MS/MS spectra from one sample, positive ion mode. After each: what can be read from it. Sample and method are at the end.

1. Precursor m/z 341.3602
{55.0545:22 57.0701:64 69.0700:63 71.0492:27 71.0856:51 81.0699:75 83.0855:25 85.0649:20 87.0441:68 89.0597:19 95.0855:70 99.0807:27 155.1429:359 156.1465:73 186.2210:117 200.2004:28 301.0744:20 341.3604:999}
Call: By mass alone: 99.0807 C6H11O+, 95.0855 C7H11+, 89.0597 C4H9O2+, 87.0441 C4H7O2+, 85.0649 C5H9O+, 83.0855 C6H11+, 81.0699 C6H9+, 71.0856 C5H11+, 71.0492 C4H7O+, 69.0700 C5H9+, 57.0701 C4H9+, 55.0545 C4H7+. No formula scored well. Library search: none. RT 11.1 min.

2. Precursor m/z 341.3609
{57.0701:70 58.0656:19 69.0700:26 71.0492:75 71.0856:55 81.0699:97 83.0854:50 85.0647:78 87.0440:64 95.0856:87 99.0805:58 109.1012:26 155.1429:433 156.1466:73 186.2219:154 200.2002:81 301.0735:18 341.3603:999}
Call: By mass alone: 109.1012 C8H13+, 99.0805 C6H11O+, 95.0856 C7H11+, 87.0440 C4H7O2+, 85.0647 C5H9O+, 83.0854 C6H11+, 81.0699 C6H9+, 71.0856 C5H11+, 71.0492 C4H7O+, 69.0700 C5H9+, 57.0701 C4H9+. No formula scored well. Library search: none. RT 11.5 min.

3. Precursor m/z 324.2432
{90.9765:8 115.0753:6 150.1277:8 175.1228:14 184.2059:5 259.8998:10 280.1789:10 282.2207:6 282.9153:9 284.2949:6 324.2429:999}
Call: Tentatively 4-[4-(diethylamino)benzenecarboximidoyl]-N,N-diethylaniline, CCN(CC)c1ccc(C(=N)c2ccc(N(CC)CC)cc2)cc1 (C21H29N3, [M+H]+). RT 11.8 min.

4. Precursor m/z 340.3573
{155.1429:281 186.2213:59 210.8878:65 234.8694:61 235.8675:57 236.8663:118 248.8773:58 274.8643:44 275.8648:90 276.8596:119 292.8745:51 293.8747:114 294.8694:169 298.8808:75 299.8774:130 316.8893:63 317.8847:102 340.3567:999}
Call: Best ion formula, uncertain: C22H46NO+. RT 12.1 min.

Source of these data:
Source given for the study: built environment
Mass spectrometer: Q Exactive
Setting: teaching building
Extract: 50% ethanol
Surface location: water_fountain
Method: C18 positive ESI Q Exactive Plus
Material: metal surface swab
Study: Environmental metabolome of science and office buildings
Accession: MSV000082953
